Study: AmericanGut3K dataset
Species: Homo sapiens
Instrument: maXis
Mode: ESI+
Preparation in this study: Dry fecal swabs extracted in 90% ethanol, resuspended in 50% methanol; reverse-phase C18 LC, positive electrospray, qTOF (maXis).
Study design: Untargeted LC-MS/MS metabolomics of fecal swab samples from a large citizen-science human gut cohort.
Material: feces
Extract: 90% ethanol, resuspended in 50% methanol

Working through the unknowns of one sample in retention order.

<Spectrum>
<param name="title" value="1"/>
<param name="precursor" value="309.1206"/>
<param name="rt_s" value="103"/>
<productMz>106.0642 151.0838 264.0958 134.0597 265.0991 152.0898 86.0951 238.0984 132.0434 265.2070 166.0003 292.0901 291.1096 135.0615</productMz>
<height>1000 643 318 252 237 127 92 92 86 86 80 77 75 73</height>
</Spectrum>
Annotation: Formula candidates: C16H18N2NaO3+ (79% of fragment height). Mass differences fit CH3NO to 264.0958. By mass alone: 106.0642 C7H8N+, 86.0951 C5H12N+.

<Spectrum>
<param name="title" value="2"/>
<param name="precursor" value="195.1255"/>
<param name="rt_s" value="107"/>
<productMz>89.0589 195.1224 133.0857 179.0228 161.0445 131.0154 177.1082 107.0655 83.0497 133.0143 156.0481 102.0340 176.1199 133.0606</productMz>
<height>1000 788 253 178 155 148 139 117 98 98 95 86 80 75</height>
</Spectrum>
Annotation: Unknown.

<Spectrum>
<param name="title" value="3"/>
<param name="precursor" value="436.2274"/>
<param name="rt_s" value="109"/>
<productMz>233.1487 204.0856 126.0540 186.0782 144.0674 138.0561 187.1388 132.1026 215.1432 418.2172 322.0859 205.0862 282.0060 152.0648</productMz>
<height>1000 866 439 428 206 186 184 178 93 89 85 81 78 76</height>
<annotation>"C10H21N2O4+" "C8H14NO5+" "C6H8NO2+" "C11H10N2O+•" "C9H8N2+•" "" "" "" "" "C18H32N3O8+ loss of H2O" "C10H16N3O9+" "" "" "C3H10N3O4+"</annotation>
</Spectrum>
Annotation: Ion formula probably C18H34N3O9+.
